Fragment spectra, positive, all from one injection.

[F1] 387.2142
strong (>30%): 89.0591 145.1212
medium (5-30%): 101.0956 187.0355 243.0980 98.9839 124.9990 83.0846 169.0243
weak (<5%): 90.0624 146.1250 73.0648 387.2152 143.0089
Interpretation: [M+H]+ of C16H35O8P, probably bis[2-(2-butoxyethoxy)ethyl] hydrogen phosphate, CCCCOCCOCCOP(=O)(O)OCCOCCOCCCC. Class: Organic phosphoric acids and derivatives. Confidence 0.70. RT = 4.4 min.
Peaks:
  83.0846 = C6H11+
  89.0591 = C4H9O2+
  98.9839 = H4O4P+
  101.0956 = C6H13O+
  124.9990 = C2H6O4P+
  145.1212 = C8H17O2+
  187.0355 = C4H12O6P+
  243.0980 = C8H20O6P+
  387.2152 = C16H36O8P+ (precursor)
Structure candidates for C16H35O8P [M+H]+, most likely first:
  70% bis[2-(2-butoxyethoxy)ethyl] hydrogen phosphate, CCCCOCCOCCOP(=O)(O)OCCOCCOCCCC
  30% other

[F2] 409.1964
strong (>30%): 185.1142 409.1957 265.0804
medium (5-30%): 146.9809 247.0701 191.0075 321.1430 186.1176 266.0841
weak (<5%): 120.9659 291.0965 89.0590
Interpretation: Tentatively bis[2-(2-butoxyethoxy)ethyl] hydrogen phosphate, CCCCOCCOCCOP(=O)(O)OCCOCCOCCCC (C16H35O8P, [M+Na]+). Class: Organic phosphoric acids and derivatives. Confidence 0.69. RT = 4.5 min.
Peaks:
  146.9809 = C2H5NaO4P+
  185.1142 = C8H18NaO3+
  191.0075 = C4H9NaO5P+
  247.0701 = C8H17NaO5P+
  265.0804 = C8H19NaO6P+
  321.1430 = C12H27NaO6P+ loss of C4H8O2
  409.1957 = C16H35NaO8P+ (precursor)
Structure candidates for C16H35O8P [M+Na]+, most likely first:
  69% bis[2-(2-butoxyethoxy)ethyl] hydrogen phosphate, CCCCOCCOCCOP(=O)(O)OCCOCCOCCCC
  31% other

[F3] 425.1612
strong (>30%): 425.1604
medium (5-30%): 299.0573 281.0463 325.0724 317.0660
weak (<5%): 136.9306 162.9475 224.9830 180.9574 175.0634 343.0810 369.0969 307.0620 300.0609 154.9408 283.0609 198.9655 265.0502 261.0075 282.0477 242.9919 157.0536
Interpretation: Reads as metal adduct ion. Confidence 0.51. RT = 4.5 min

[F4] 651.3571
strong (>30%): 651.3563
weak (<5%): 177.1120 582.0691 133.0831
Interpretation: The ion is C29H56NaO14+. Another ion of the same compound would help confirm this. RT = 4.5 min

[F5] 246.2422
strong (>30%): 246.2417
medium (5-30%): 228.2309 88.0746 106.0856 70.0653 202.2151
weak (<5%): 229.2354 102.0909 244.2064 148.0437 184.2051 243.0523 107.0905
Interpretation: The ion is C14H32NO2+. RT = 4.6 min

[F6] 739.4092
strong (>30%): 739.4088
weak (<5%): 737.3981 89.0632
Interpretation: The ion is C33H64NaO16+. Another ion of the same compound would help confirm this. RT = 4.6 min

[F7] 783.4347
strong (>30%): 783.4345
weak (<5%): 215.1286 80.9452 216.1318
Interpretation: The ion is C35H68NaO17+. Another ion of the same compound would help confirm this. RT = 4.6 min

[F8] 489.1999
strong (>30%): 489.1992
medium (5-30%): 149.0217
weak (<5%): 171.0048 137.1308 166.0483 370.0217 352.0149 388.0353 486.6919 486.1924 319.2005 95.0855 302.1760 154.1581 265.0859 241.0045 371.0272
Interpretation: C26H30N2NaO6+; most likely C26H30N2O6 as [M+Na]+. No structure assigned. Another ion of the same compound would help confirm this. Confidence 0.87. RT = 4.8 min.
Peaks:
  95.0855 = C7H11+
  149.0217 = C6H6NaO3+
  154.1581 = C10H20N+
  265.0859 = C17H13O3+
  319.2005 = C18H27N2O3+
  489.1992 = C26H30N2NaO6+ (precursor)

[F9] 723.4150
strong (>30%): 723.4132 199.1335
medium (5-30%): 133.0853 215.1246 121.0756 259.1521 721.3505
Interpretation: Ion formula probably C35H63O15+. A better scan would help confirm this. Confidence 0.69. RT = 4.9 min.
Peaks:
  133.0853 = C6H13O3+
  199.1335 = C11H19O3+
  723.4132 = C35H63O15+ (precursor)

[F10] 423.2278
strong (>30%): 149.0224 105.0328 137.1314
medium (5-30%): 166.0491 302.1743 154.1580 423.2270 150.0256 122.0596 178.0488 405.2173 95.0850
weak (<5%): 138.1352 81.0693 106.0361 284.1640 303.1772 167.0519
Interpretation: C25H31N2O4+; most likely C25H30N2O4 as [M+H]+. No structure assigned. Class: Benzene and substituted derivatives. Confidence 0.90. RT = 5.2 min.
Peaks:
  95.0850 = C7H11+
  105.0328 = C7H5O+
  122.0596 = C7H8NO+
  137.1314 = C10H17+
  149.0224 = C8H5O3+
  154.1580 = C10H20N+
  166.0491 = C8H8NO3+
  178.0488 = C9H8NO3+
  302.1743 = C18H24NO3+
  405.2173 = C25H29N2O3+ loss of H2O
  423.2270 = C25H31N2O4+ (precursor)

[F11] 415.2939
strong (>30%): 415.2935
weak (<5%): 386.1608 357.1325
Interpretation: Ion formula probably C23H40N2NaO3+. Another ion of the same compound would help confirm this. RT = 5.2 min

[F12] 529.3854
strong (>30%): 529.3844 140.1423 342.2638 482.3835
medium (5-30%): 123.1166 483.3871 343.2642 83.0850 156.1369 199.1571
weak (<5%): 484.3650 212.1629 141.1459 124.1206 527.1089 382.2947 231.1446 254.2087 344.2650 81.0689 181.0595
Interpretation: Ion formula probably C28H53N2O7+. Confidence 0.58. RT = 5.3 min.
Peaks:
  83.0850 = C6H11+
  123.1166 = C9H15+
  140.1423 = C9H18N+
  342.2638 = C19H36NO4+
  382.2947 = C22H40NO4+
  529.3844 = C28H53N2O7+ (precursor)

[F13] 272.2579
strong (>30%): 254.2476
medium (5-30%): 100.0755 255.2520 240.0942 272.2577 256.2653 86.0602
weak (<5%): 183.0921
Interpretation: C16H34NO2+; most likely C16H33NO2 as [M+H]+. No structure assigned. Confidence 0.80. RT = 5.4 min.
Peaks:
  86.0602 = C4H8NO+
  100.0755 = C5H10NO+
  254.2476 = C16H32NO+ loss of H2O
  272.2577 = C16H34NO2+ (precursor)
Structure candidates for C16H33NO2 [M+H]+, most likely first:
  11% CCCCCCCCCCCCN1CCOC(O)C1 (in silico)
  89% other

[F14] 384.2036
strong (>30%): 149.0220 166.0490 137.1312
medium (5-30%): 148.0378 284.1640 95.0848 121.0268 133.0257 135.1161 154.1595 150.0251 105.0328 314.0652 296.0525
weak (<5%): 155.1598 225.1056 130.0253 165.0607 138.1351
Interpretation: Small ions: 135.1161 C10H15+, 95.0848 C7H11+. RT = 5.6 min

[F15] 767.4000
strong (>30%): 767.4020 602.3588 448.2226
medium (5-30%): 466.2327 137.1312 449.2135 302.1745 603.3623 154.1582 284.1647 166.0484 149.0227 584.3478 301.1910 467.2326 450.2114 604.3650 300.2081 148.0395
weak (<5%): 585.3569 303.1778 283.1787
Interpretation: C44H55N4O8+; most likely C44H54N4O8 as [M+H]+. No structure assigned. Confidence 0.81. RT = 5.6 min.
Peaks:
  148.0395 = C8H6NO2+
  149.0227 = C8H5O3+
  154.1582 = C10H20N+
  166.0484 = C6H6N4O2+•
  284.1647 = C18H22NO2+
  301.1910 = C18H25N2O2+
  302.1745 = C18H24NO3+
  448.2226 = C26H30N3O4+
  449.2135 = C22H31N3O7+•
  450.2114 = C23H32NO8+
  466.2327 = C26H32N3O5+
  467.2326 = C30H31N2O3+
  584.3478 = C36H46N3O4+
  602.3588 = C36H48N3O5+
  767.4020 = C44H55N4O8+ (precursor)

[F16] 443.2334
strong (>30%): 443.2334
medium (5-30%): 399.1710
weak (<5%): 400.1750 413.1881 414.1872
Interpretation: The ion is C28H31N2O3+. Class: Benzopyrans. A better scan would help confirm this. Confidence 0.98. RT = 5.7 min.
Peaks:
  399.1710 = C25H23N2O3+ loss of C3H8
  443.2334 = C28H31N2O3+ (precursor)

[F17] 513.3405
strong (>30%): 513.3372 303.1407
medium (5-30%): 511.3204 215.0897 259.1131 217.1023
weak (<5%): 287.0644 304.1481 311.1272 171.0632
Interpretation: C26H50NaO8+; most likely C26H50O8 as [M+Na]+. No structure assigned. A better scan would help confirm this. Confidence 0.71. RT = 5.9 min.
Peaks:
  171.0632 = C6H12NaO4+
  215.0897 = C8H16NaO5+
  303.1407 = C12H24NaO7+
  513.3372 = C26H50NaO8+ (precursor)

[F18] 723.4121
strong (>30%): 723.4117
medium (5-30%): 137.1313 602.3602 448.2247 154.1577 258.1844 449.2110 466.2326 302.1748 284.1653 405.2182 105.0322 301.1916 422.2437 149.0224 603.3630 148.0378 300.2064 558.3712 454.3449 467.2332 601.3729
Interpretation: C43H55N4O6+; most likely C43H54N4O6 as [M+H]+. No structure assigned. Confidence 0.80. RT = 6.0 min.
Peaks:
  105.0322 = C5H3N3+•
  137.1313 = C10H17+
  148.0378 = C6H4N4O+•
  149.0224 = C8H5O3+
  258.1844 = C17H24NO+
  300.2064 = C18H26N3O+
  301.1916 = C18H25N2O2+
  302.1748 = C18H24NO3+
  405.2182 = C25H29N2O3+
  422.2437 = C25H32N3O3+
  449.2110 = C31H29O3+
  454.3449 = C33H44N+
  466.2326 = C26H32N3O5+
  558.3712 = C40H48NO+
  601.3729 = C36H49N4O4+
  723.4117 = C43H55N4O6+ (precursor)

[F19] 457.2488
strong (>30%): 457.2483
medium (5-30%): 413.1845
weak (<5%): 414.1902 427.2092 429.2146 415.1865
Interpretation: The ion is C29H33N2O3+. Class: Benzopyrans. Confidence 0.98. RT = 6.1 min.
Peaks:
  413.1845 = C26H25N2O3+ loss of C3H8
  457.2483 = C29H33N2O3+ (precursor)
Structure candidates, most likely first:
  26% CCN(CC)c1ccc2c(-c3ccccc3C(=O)OC)c3ccc(=[N+](CC)CC)cc-3oc2c1 as [M]+
  4% CCN(CC)c1ccc2c(c1)Oc1cc(N(CC)CC)ccc1C21OC(=O)c2cc(C)ccc21 as [M+H]+
  70% other

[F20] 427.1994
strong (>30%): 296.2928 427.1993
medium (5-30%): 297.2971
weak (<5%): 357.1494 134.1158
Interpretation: The ion is C25H28N2NaO3+. Another ion of the same compound would help confirm this. Some main peaks are unassigned, so the spectrum may be mixed. RT = 6.4 min

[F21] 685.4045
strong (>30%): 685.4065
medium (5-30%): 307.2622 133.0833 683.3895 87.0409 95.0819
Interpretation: Ion formula probably C34H63NaO10P+. RT = 6.4 min

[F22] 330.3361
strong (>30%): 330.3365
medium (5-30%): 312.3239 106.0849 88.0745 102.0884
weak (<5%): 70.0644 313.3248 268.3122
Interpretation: The ion is C20H44NO2+. RT = 6.5 min

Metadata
Source given for the study: Marine Sediment
Acquired on: impact
Run details: extract: 50% methanol; method: C18 RP-UHPLC, positive mode, Bruker maXis Impact; material: marine reef sediment
Project: SEED Sediment Samples Dec 2018
